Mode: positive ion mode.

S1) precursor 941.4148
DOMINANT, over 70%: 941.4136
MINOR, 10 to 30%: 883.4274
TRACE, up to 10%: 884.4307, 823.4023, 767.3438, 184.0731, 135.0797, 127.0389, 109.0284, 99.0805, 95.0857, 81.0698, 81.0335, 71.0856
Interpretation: Composition C44H70KO19+; not identified further. This ion alone may not settle the call. Retention time: 8.5 min.

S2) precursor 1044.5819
DOMINANT, over 70%: 135.0804 [C9H11O+]
MAJOR, 30 to 70%: 191.1066 [C12H15O2+], 173.0961 [C12H13O+]
MINOR, 10 to 30%: 325.1795 [C21H25O3+], 309.2059 [C18H29O4+], 107.0491 [C7H7O+]
TRACE, up to 10%: 609.3196 [C39H45O6+], 475.2470, 457.2368 [C30H33O4+], 327.1952, 267.1378, 147.0803 [C10H11O+], 136.0838, 133.0648 [C9H9O+]
Interpretation: Ion C63H82NO12+, likely [M+NH4]+ of C63H78O12; structure open. Retention time: 8.6 min.

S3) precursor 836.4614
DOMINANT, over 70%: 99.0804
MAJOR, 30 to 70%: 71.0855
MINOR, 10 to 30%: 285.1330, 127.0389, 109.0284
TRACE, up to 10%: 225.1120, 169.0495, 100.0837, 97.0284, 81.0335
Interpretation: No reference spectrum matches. No confident formula. By mass alone: 127.0389 C6H7O3+, 109.0284 C6H5O2+, 99.0804 C6H11O+, 71.0855 C5H11+. Retention time: 8.4 min.

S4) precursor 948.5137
DOMINANT, over 70%: 109.0284 [C6H5O2+], 99.0804 [C6H11O+]
MAJOR, 30 to 70%: 881.4117, 285.1331 [C14H21O6+], 169.0494 [C8H9O4+], 127.0389 [C6H7O3+], 71.0855 [C5H11+]
MINOR, 10 to 30%: 948.5096 [C46H78NO19+ precursor], 184.0733 [C9H12O4+•], 95.0856 [C7H11+], 81.0698 [C6H9+]
TRACE, up to 10%: 385.2730 [C25H37O3+], 141.0912 [C8H13O2+], 67.0545 [C5H7+]
Interpretation: Tentative composition C46H78NO19+. Retention time: 8.4 min.

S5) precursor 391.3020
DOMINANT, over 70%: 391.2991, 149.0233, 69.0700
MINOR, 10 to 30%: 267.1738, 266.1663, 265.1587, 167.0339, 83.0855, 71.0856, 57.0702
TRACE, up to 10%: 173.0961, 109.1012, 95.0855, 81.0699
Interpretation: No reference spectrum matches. No confident formula. By mass alone: 109.1012 C8H13+, 95.0855 C7H11+, 83.0855 C6H11+, 81.0699 C6H9+, 71.0856 C5H11+, 69.0700 C5H9+, 57.0702 C4H9+. Retention time: 8.5 min.

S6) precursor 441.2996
DOMINANT, over 70%: 315.2314 [C21H31O2+ (loss of C7H10O2)], 201.1636 [C15H21+]
MAJOR, 30 to 70%: 400.2477, 196.0968, 149.1324 [C11H17+], 69.0699 [C5H9+]
MINOR, 10 to 30%: 382.2372, 191.1066 [C12H15O2+], 145.1011 [C11H13+], 109.0647 [C7H9O+], 107.0855 [C8H11+], 95.0854 [C7H11+], 83.0855 [C6H11+], 81.0698 [C6H9+]
Interpretation: Ion C28H41O4+, likely [M+H]+ of C28H40O4; structure open. Retention time: 8.4 min.

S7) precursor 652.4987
DOMINANT, over 70%: 309.2785 [C20H37O2+]
MINOR, 10 to 30%: 310.2819, 89.0596
TRACE, up to 10%: 133.0859
Interpretation: Tentatively CCCCCCCCC=CCCCCCCCC(=O)OCCOCCOCCOCCOCCOCCOCCOCCO or a related isomer (C34H66O10, [M+NH4]+). Likely class: Fatty Acyls. Retention time: 8.5 min.
Candidates for C34H66O10 [M+NH4]+, with the chance of each: CCCCCCCCC=CCCCCCCCC(=O)OCCOCCOCCOCCOCCOCCOCCOCCO: 59%; none of these: 41%

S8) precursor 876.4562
DOMINANT, over 70%: 109.0283 [C6H5O2+], 99.0804 [C6H11O+]
MAJOR, 30 to 70%: 127.0388 [C6H7O3+], 71.0855 [C5H11+]
MINOR, 10 to 30%: 285.1330 [C14H21O6+], 169.0494 [C8H9O4+]
TRACE, up to 10%: 680.3103, 139.0389 [C7H7O3+], 110.0316, 97.0648 [C6H9O+], 97.0284 [C5H5O2+], 81.0334 [C5H5O+], 69.0699 [C5H9+]
Interpretation: Tentative composition C42H70NO18+. Retention time: 8.4 min.

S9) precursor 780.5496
DOMINANT, over 70%: 146.9817 [C2H5NaO4P+]
MAJOR, 30 to 70%: 597.4848, 86.0964 [C5H12N+]
MINOR, 10 to 30%: 780.5491 [C42H80NNaO8P+ precursor], 721.4763 [C39H71NaO8P+ (loss of C3H9N)], 575.5027, 184.0733
TRACE, up to 10%: 722.4799, 598.4877, 109.1011 [C8H13+], 95.0855 [C7H11+], 81.0699 [C6H9+], 67.0543 [C5H7+], 57.0701 [C4H9+]
Interpretation: Ion C42H80NNaO8P+, likely [M+Na]+ of C42H80NO8P; structure open. Likely class: Glycerophospholipids. Retention time: 8.4 min.

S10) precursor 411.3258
DOMINANT, over 70%: 214.1072, 191.1065 [C12H15O2+]
MAJOR, 30 to 70%: 411.3257 [C28H43O2+ precursor], 393.3149 [C28H41O+ (loss of H2O)], 182.1175, 173.0960 [C12H13O+], 69.0699 [C5H9+]
MINOR, 10 to 30%: 394.2746, 311.2940 [C20H39O2+ (loss of C8H4)], 213.1634 [C16H21+ (loss of C12H22O2)], 175.1116 [C12H15O+], 170.1174, 83.0855 [C6H11+], 62.0602
Interpretation: Tentatively CC(C)C(C)C=CC(C)C1CCC2C3=C(CCC21C)C1(C)CCC(O)CC1=CC3=O or a related isomer (C28H42O2, [M+H]+). Retention time: 8.4 min.
Candidates, with the chance of each: CC(C)C(C)C=CC(C)C1CCC2C3=C(CCC21C)C1(C)CCC(O)CC1=CC3=O as [M+H]+: 36%; Ergosterol peroxide, CC(C)C(C)C=CC(C)C1CCC2C1(C)CCC1C23C=CC2(CC(O)CCC12C)OO3 as [M+H-H2O]+: 5%; none of these: 59%

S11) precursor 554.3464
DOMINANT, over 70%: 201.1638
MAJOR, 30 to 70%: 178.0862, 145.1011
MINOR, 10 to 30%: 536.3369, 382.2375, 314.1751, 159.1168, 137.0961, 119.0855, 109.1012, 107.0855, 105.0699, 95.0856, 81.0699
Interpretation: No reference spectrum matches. Ranked ion formulas (unconfirmed): C33H48NO6+ (score 0.89, explains 100%). Under C33H48NO6+: fragment formulas: 536.3369 C33H46NO5+, 382.2375 C24H32NO3+, 314.1751 C19H24NO3+, 201.1638 C15H21+, 178.0862 C10H12NO2+, 159.1168 C12H15+, 145.1011 C11H13+, 137.0961 C9H13O+, 119.0855 C9H11+, 109.1012 C8H13+, 107.0855 C8H11+, 105.0699 C8H9+, 95.0856 C7H11+, 81.0699 C6H9+. Neutral losses: H2O to 536.3369. Retention time: 8.5 min.

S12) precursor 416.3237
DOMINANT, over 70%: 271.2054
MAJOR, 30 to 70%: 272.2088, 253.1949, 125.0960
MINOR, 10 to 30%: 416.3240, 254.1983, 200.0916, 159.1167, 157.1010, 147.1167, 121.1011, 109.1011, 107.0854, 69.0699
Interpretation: Tentatively diosgenin, CC1CCC2(OC1)OC1CC3C4CC=C5CC(O)CCC5(C)C4CCC3(C)C1C2C or a related isomer (C27H42O3, [M+H]+). The selected precursor is its M+1 isotope peak. Retention time: 8.4 min.

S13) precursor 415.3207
DOMINANT, over 70%: 271.2056 [C19H27O+ (loss of C8H16O2)]
MAJOR, 30 to 70%: 253.1950 [C19H25+ (loss of C8H18O3)]
MINOR, 10 to 30%: 415.3199 [C27H43O3+ precursor], 398.2693, 309.2786 [C20H37O2+ (loss of C7H6O)], 214.1073, 200.0918, 159.1168 [C12H15+], 157.1011 [C12H13+], 125.0961 [C8H13O+], 121.1012, 119.0855 [C9H11+], 69.0700 [C5H9+], 58.0654
Interpretation: [M+H]+ of C27H42O3; best candidate, uncertain: diosgenin, CC1CCC2(OC1)OC1CC3C4CC=C5CC(O)CCC5(C)C4CCC3(C)C1C2C. Retention time: 8.5 min.
Candidates for C27H42O3 [M+H]+, with the chance of each: diosgenin, CC1CCC2(OC1)OC1CC3C4CC=C5CC(O)CCC5(C)C4CCC3(C)C1C2C: 53%; CC1CCC2(OC1)OC1CC3C4CC(O)C5CC=CCC5(C)C4CCC3(C)C1C2C: 5%; Pseudodiosgenin, CC1=C(CCC(C)CO)OC2CC3C4CC=C5CC(O)CCC5(C)C4CCC3(C)C12: 4%; none of these: 38%

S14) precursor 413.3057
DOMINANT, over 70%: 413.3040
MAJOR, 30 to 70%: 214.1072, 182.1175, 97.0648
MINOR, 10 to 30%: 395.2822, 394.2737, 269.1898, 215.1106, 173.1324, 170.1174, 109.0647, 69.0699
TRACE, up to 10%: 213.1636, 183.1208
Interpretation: Tentative composition C27H41O3+. Retention time: 8.3 min.

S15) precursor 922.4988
DOMINANT, over 70%: 99.0804 [C6H11O+], 69.0335 [C4H5O+]
MAJOR, 30 to 70%: 127.0389 [C6H7O3+], 109.0284 [C6H5O2+], 71.0855 [C5H11+]
MINOR, 10 to 30%: 285.1331 [C14H21O6+], 185.1171 [C10H17O3+], 85.0284 [C4H5O2+]
TRACE, up to 10%: 195.0651 [C10H11O4+], 187.0600 [C8H11O5+], 169.0494 [C8H9O4+], 100.0836, 97.0284 [C5H5O2+], 81.0335 [C5H5O+]
Interpretation: Tentative composition C44H76NO19+. Retention time: 8.4 min.

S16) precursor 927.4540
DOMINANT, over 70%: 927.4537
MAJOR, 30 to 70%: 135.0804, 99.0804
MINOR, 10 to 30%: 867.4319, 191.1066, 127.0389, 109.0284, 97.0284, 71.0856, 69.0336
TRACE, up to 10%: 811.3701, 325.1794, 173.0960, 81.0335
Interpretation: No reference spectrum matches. No confident formula. Neutral losses: C2H4O2 to 867.4319. By mass alone: 135.0804 C9H11O+, 127.0389 C6H7O3+, 109.0284 C6H5O2+, 99.0804 C6H11O+, 97.0284 C5H5O2+, 81.0335 C5H5O+, 71.0856 C5H11+, 69.0336 C4H5O+. Retention time: 8.4 min.

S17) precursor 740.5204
DOMINANT, over 70%: 306.2788 [C20H36NO+]
MINOR, 10 to 30%: 599.5027 [C39H67O4+ (loss of C2H8NO4P)], 337.2733 [C21H37O3+], 307.2821, 81.0699 [C6H9+]
TRACE, up to 10%: 600.5063, 309.2779, 123.1167, 109.1011 [C8H13+], 95.0855 [C7H11+], 93.0698, 83.0854, 69.0699 [C5H9+], 67.0543 [C5H7+]
Interpretation: Ion C41H75NO8P+, likely [M+H]+ of C41H74NO8P; structure open. Likely class: Glycerophospholipids. Retention time: 8.5 min.
Candidates for C41H74NO8P [M+H]+, with the chance of each: LNAPE 18:2/N-18:2, CCCCCC=CCC=CCCCCCCCC(=O)NCCOP(=O)(O)OCC(O)COC(=O)CCCCCCCC=CCC=CCCCCC: 30%; none of these: 70%

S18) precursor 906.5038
DOMINANT, over 70%: 127.0388 [C6H7O3+], 109.0283 [C6H5O2+]
MAJOR, 30 to 70%: 285.1329 [C14H21O6+], 187.0599 [C8H11O5+], 169.0493 [C8H9O4+], 99.0803 [C6H11O+], 71.0855 [C5H11+]
MINOR, 10 to 30%: 906.4987 [C44H76NO18+ precursor], 305.9799
TRACE, up to 10%: 401.2162 [C20H33O8+], 104.1069, 103.0389 [C4H7O3+], 97.0283 [C5H5O2+], 81.0335 [C5H5O+]
Interpretation: Tentative composition C44H76NO18+. Retention time: 8.5 min.

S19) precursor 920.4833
DOMINANT, over 70%: 109.0283 [C6H5O2+], 99.0804 [C6H11O+]
MAJOR, 30 to 70%: 169.0494 [C8H9O4+], 127.0388 [C6H7O3+], 71.0855 [C5H11+]
MINOR, 10 to 30%: 285.1330 [C14H21O6+], 141.0909 [C8H13O2+]
TRACE, up to 10%: 225.1119, 211.0599, 187.0600, 139.0389 [C7H7O3+], 97.0284 [C5H5O2+], 85.0283 [C4H5O2+], 81.0334 [C5H5O+]
Interpretation: Ion C44H74NO19+, likely [M+NH4]+ of C44H70O19; structure open. Retention time: 8.4 min.

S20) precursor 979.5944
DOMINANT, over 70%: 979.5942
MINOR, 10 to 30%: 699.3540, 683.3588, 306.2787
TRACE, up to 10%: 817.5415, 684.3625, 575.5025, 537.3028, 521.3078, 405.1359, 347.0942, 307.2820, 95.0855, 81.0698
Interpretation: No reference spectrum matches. No confident formula. Neutral losses: C6H10O5 to 817.5415. By mass alone: 95.0855 C7H11+, 81.0698 C6H9+. Retention time: 8.4 min.

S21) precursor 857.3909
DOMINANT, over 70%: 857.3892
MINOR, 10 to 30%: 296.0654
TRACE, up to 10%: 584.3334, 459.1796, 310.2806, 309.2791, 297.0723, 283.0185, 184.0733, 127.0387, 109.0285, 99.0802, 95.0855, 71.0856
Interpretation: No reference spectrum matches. No confident formula. By mass alone: 127.0387 C6H7O3+, 109.0285 C6H5O2+, 99.0802 C6H11O+, 95.0855 C7H11+, 71.0856 C5H11+. Retention time: 8.3 min.

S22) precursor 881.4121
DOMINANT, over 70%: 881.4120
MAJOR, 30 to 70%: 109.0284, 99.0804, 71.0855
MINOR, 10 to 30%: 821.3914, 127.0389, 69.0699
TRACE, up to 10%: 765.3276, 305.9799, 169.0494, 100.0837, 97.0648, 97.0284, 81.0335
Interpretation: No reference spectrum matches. No confident formula. Neutral losses: C2H4O2 to 821.3914. By mass alone: 169.0494 C8H9O4+, 127.0389 C6H7O3+, 109.0284 C6H5O2+, 99.0804 C6H11O+, 97.0648 C6H9O+, 97.0284 C5H5O2+, 81.0335 C5H5O+, 71.0855 C5H11+, 69.0699 C5H9+. Retention time: 8.4 min.

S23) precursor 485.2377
DOMINANT, over 70%: 85.0284 [C4H5O2+]
MAJOR, 30 to 70%: 127.0389 [C6H7O3+]
MINOR, 10 to 30%: 211.0600 [C10H11O5+], 99.0804 [C6H11O+], 71.0856 [C5H11+]
TRACE, up to 10%: 315.2314 [C21H31O2+ (loss of C3H6O8)], 109.0284 [C6H5O2+]
Interpretation: Tentative composition C24H37O10+. Retention time: 8.5 min.

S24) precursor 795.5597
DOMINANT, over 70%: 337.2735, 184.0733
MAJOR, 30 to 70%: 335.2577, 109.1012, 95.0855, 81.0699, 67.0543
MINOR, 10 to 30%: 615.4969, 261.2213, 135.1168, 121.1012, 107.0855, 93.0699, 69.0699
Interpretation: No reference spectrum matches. No confident formula. Neutral losses: C6H12O6 to 615.4969. By mass alone: 135.1168 C10H15+, 109.1012 C8H13+, 107.0855 C8H11+, 95.0855 C7H11+, 93.0699 C7H9+, 81.0699 C6H9+, 69.0699 C5H9+, 67.0543 C5H7+. Retention time: 8.4 min.

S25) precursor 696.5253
DOMINANT, over 70%: 309.2785 [C20H37O2+]
MINOR, 10 to 30%: 310.2819, 89.0596 [C4H9O2+]
TRACE, up to 10%: 177.1121, 133.0859 [C6H13O3+], 69.0699
Interpretation: Tentatively CCCCCCCCC=CCCCCCCCC(=O)OCCOCCOCCOCCOCCOCCOCCOCCOCCO or a related isomer (C36H70O11, [M+NH4]+). Retention time: 8.4 min.
Candidates for C36H70O11 [M+NH4]+, with the chance of each: CCCCCCCCC=CCCCCCCCC(=O)OCCOCCOCCOCCOCCOCCOCCOCCOCCO: 65%; none of these: 35%

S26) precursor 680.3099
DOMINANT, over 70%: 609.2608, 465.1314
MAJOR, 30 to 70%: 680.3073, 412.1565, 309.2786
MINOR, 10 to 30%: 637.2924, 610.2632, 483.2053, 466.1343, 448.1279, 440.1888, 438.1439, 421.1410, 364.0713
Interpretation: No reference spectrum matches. No confident formula. Retention time: 8.5 min.

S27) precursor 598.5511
DOMINANT, over 70%: 598.5513 [C35H72N3O4+ precursor], 200.1644 [C11H22NO2+]
TRACE, up to 10%: 382.3674 [C24H48NO2+], 201.1678, 182.1539 [C11H20NO+], 98.0600, 72.0808
Interpretation: Tentative composition C35H72N3O4+. Retention time: 8.3 min.

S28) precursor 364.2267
DOMINANT, over 70%: 364.2265 [C24H30NO2+ precursor]
MAJOR, 30 to 70%: 322.1798 [C21H24NO2+ (loss of C3H6)], 296.1642 [C19H22NO2+ (loss of C5H8)]
MINOR, 10 to 30%: 308.1643 [C20H22NO2+ (loss of C4H8)], 284.1644 [C18H22NO2+ (loss of C6H8)], 138.0549 [C7H8NO2+], 81.0699 [C6H9+]
TRACE, up to 10%: 297.1676, 294.1492 [C19H20NO2+ (loss of C5H10)], 239.1794 [C18H23+ (loss of C6H7NO2)], 199.1481 [C15H19+ (loss of C9H11NO2)], 152.0705 [C8H10NO2+], 123.0440 [C7H7O2+], 119.0855 [C9H11+]
Interpretation: Tentative composition C24H30NO2+. This ion alone may not settle the call. Retention time: 8.3 min.

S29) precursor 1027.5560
DOMINANT, over 70%: 135.0804 [C9H11O+]
MAJOR, 30 to 70%: 173.0961 [C12H13O+]
MINOR, 10 to 30%: 325.1795 [C21H25O3+], 285.1484 [C18H21O3+], 191.1067 [C12H15O2+], 133.0648 [C9H9O+], 107.0491 [C7H7O+]
TRACE, up to 10%: 741.3785, 609.3202, 457.2369 [C30H33O4+], 309.2058 [C18H29O4+], 147.0804 [C10H11O+], 136.0838, 105.0699 [C8H9+]
Interpretation: Tentative composition C63H79O12+. Retention time: 8.5 min.

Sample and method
Species: Alternaria
Mass spectrometer: Q Exactive
Material: fungal culture extract
Extract: ethyl acetate
Time: 3 weeks
Method: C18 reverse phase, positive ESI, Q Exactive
Title: Chemical and Genetic Fungal Diversity
